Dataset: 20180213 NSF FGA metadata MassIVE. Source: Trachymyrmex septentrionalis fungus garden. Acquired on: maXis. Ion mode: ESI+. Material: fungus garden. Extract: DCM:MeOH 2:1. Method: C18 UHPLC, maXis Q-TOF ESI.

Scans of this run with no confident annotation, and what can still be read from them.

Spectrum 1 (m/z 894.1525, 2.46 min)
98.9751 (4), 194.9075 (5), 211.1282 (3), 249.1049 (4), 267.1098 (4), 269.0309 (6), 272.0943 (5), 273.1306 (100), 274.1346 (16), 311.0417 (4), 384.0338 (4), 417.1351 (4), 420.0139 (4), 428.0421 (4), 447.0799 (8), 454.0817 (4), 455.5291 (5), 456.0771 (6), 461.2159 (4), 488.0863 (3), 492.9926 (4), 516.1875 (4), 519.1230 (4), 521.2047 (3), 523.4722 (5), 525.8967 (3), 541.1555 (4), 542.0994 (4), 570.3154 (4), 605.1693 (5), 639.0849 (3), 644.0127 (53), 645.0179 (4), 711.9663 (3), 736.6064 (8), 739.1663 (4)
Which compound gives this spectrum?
Best ion formula, uncertain: C27H43N7O19P3S+. Likely class: Fatty Acyls.
Peak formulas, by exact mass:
  194.9075 C3HO4P2S+

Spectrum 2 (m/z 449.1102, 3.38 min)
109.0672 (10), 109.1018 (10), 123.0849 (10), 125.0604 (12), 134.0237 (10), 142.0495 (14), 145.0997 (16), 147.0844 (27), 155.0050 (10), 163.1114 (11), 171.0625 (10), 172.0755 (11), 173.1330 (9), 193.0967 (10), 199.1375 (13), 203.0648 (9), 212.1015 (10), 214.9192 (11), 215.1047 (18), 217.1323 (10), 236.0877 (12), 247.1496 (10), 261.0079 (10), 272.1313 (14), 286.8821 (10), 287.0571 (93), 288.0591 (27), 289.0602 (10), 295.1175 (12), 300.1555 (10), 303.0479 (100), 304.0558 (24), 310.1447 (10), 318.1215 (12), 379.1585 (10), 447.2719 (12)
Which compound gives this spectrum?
Best ion formula, uncertain: C21H21O11+.

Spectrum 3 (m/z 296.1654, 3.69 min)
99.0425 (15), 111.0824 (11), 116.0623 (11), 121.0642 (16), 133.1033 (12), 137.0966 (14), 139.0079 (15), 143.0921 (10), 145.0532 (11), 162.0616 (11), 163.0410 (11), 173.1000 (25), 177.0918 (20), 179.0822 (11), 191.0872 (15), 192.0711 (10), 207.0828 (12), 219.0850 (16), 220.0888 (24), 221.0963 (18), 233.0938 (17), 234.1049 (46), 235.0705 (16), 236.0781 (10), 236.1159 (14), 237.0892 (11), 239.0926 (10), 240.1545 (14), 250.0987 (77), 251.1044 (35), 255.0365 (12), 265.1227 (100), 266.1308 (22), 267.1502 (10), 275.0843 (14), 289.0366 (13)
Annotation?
Likely formula C19H21NO2 ([M+H]+, ion C19H22NO2+).
Peak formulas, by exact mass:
  99.0425 C5H7O2+
  121.0642 C8H9O+
  137.0966 C9H13O+
  177.0918 C11H13O2+
  221.0963 C16H13O+ (C3H9NO lost)
  233.0938 C17H13O+ (C2H9NO lost)
  237.0892 C16H13O2+ (C3H9N lost)
  265.1227 C18H17O2+ (CH5N lost)
Possible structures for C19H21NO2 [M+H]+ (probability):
  COc1ccc2c(c1OC)-c1cccc3c1C(C2)N(C)CC3 (0.11)
  Nuciferine, COc1cc2c3c(c1OC)-c1ccccc1CC3N(C)CC2 (0.07)
  N-Noratherosperminine, CNCCc1cc(OC)c(OC)c2c1ccc1ccccc12 (0.05)
  not listed (0.77)

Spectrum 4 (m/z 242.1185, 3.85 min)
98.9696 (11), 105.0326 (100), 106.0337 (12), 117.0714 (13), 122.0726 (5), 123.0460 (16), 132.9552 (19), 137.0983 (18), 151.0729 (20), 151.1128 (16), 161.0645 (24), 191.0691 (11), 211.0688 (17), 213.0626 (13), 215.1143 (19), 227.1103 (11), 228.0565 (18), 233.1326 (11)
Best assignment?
Ranked ion formulas (unconfirmed): C15H16NO2+, score 0.14. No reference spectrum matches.

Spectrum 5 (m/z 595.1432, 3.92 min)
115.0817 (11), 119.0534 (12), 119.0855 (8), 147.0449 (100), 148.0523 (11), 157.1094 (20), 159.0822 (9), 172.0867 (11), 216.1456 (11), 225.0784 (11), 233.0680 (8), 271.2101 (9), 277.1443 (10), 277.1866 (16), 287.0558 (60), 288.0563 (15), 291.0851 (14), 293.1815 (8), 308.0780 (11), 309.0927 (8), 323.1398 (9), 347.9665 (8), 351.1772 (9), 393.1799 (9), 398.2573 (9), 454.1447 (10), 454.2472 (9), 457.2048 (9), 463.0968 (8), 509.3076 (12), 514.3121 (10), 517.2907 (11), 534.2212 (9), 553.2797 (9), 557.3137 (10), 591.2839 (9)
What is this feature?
[M+H]+ of C30H26O13; a weak lead is Tiliroside, O=C(C=Cc1ccc(O)cc1)OCC1OC(Oc2c(-c3ccc(O)cc3)oc3cc(O)cc(O)c3c2=O)C(O)C(O)C1O or something close to it.
Peak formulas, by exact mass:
  119.0855 C9H11+
  147.0449 C9H7O2+
  287.0558 C15H11O6+
  291.0851 C15H15O6+
  309.0927 C22H13O2+
  323.1398 C24H19O+

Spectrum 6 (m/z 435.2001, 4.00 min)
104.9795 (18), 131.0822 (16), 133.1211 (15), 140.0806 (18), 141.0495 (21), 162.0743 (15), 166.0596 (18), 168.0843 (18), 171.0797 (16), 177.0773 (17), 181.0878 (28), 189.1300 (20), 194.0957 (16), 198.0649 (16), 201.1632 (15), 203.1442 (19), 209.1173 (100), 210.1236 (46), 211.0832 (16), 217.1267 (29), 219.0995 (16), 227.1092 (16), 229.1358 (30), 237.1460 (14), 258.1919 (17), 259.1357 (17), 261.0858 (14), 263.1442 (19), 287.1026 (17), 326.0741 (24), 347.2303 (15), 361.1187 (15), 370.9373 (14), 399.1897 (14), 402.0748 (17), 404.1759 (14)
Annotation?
The ion is C23H31O8+. A better scan would help confirm this. Much of the strong signal is not assigned to this ion.

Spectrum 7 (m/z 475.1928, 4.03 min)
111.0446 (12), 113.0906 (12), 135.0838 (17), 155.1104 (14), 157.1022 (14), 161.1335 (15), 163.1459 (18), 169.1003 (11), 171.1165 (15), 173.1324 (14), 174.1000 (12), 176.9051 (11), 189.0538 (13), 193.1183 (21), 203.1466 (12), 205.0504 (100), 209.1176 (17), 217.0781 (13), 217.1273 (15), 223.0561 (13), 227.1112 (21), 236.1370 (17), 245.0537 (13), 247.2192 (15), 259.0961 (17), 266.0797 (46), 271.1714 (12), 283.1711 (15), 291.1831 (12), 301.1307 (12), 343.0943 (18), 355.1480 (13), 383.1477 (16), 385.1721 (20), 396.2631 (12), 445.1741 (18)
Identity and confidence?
Fragments with one fitting formula: 173.1324 C13H17+, 171.1165 C13H15+, 111.0446 C6H7O2+. Formula: undetermined. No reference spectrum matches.

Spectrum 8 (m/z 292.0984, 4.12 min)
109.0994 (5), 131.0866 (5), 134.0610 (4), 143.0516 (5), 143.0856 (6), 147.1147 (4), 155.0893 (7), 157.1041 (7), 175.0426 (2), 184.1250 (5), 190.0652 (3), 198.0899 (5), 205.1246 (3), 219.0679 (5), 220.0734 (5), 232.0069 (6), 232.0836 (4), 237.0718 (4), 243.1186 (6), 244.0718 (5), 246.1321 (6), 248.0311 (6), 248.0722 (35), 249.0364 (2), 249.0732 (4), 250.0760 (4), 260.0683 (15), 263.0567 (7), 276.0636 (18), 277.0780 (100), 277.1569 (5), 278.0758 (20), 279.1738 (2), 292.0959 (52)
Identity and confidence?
Fragments with one fitting formula: 143.0856 C11H11+. Ranked ion formulas (unconfirmed): C15H18NO3S+, score 0.28. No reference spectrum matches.

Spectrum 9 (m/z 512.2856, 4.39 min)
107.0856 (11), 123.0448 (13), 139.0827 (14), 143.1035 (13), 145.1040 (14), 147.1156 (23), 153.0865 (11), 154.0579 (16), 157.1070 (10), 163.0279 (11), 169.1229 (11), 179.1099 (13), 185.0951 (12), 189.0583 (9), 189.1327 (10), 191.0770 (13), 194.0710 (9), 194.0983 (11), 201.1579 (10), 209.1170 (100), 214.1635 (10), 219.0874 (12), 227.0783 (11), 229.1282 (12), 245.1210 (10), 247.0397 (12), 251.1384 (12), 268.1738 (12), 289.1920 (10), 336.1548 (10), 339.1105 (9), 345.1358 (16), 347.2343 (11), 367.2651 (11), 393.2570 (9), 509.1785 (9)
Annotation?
Fragments with one fitting formula: 169.1229 C10H17O2+, 123.0448 C7H7O2+, 107.0856 C8H11+. Formula: undetermined. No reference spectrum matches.

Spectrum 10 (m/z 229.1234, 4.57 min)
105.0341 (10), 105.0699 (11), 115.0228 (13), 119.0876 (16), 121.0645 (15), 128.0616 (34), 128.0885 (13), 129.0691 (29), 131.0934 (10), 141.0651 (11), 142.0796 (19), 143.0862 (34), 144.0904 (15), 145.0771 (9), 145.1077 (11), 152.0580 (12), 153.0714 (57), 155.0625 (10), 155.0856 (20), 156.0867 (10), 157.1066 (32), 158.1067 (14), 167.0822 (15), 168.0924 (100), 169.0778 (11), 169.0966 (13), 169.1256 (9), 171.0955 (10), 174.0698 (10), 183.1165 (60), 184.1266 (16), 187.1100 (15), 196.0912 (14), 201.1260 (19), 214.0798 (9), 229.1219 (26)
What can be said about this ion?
Best ion formula, uncertain: C15H17O2+.
Peak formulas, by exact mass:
  105.0341 C7H5O+
  105.0699 C8H9+
  121.0645 C8H9O+
  129.0691 C10H9+
  143.0862 C11H11+ (C4H6O2 lost)
  155.0856 C12H11+ (C3H6O2 lost)
  183.1165 C14H15+ (CH2O2 lost)
  187.1100 C13H15O+ (C2H2O lost)
  201.1260 C14H17O+ (CO lost)
  229.1219 precursor

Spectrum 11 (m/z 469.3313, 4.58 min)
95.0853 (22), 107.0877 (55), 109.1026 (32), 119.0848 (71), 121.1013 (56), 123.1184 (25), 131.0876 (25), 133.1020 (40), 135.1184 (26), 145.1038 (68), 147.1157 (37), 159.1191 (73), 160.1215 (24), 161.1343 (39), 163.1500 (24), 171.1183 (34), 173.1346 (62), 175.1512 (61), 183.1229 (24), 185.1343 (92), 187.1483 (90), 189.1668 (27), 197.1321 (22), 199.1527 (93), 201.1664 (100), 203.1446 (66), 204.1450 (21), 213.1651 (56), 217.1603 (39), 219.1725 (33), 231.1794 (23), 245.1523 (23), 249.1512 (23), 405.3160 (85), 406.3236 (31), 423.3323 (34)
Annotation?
Precursor loses CH2O2 + H2O to 405.3160. Fragments with one fitting formula: 133.1020 C10H13+, 121.1013 C9H13+, 95.0853 C7H11+. Formula: undetermined. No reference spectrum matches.

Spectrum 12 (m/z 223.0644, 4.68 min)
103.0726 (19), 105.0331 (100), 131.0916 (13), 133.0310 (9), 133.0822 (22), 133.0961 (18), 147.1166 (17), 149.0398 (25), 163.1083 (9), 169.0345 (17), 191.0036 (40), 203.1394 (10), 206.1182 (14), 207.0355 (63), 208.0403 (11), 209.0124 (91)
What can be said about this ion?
Formula: undetermined. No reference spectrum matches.

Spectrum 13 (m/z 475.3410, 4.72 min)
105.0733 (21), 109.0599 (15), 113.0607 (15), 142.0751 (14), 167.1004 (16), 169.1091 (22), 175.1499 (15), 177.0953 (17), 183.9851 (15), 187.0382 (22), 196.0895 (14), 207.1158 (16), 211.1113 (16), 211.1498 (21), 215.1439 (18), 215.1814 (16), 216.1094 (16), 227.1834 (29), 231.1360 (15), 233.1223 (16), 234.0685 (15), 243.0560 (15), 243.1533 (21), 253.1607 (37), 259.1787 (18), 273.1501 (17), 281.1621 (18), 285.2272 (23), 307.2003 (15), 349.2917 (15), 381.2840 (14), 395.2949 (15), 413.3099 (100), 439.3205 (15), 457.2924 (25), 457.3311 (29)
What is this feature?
Best ion formula, uncertain: C29H47O5+. This spectrum alone may not be enough to confirm it. Much of the strong signal is not assigned to this ion.

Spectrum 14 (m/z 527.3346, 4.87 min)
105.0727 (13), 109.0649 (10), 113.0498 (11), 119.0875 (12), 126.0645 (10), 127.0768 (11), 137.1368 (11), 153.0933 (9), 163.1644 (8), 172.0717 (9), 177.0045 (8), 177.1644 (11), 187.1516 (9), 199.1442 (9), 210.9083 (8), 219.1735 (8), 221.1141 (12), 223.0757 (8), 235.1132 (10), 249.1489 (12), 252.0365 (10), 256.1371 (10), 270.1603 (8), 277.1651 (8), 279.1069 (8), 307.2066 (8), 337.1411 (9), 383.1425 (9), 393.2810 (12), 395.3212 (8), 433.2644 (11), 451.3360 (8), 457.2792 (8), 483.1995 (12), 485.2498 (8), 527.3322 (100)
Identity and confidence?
The ion is C30H48NaO6+. This ion alone may not settle the call.

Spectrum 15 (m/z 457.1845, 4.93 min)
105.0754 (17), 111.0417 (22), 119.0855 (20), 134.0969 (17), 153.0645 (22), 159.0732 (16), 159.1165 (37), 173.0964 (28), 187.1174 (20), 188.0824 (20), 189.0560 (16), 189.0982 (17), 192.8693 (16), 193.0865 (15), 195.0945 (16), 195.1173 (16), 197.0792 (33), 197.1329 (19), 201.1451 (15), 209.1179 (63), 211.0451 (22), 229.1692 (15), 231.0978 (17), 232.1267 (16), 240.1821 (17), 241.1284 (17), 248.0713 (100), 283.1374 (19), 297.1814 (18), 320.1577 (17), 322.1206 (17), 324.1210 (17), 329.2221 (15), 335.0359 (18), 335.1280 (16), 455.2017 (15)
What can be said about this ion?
Fragments with one fitting formula: 159.1165 C12H15+, 134.0969 C9H12N+, 119.0855 C9H11+. Formula: undetermined. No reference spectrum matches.

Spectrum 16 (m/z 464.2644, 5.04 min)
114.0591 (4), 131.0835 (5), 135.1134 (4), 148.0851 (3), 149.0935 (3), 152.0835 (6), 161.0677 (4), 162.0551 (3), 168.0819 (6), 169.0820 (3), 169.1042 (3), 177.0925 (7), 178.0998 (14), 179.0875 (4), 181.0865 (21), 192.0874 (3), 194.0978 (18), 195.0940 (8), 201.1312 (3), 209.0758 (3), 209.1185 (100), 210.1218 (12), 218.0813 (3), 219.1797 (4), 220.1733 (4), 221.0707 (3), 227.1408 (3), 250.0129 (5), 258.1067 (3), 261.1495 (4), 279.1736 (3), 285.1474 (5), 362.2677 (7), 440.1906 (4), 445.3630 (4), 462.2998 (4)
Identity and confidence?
Best ion formula, uncertain: C25H38NO7+.
Peak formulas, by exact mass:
  181.0865 C10H13O3+
  209.1185 C12H17O3+
  285.1474 C18H21O3+
  362.2677 C22H36NO3+
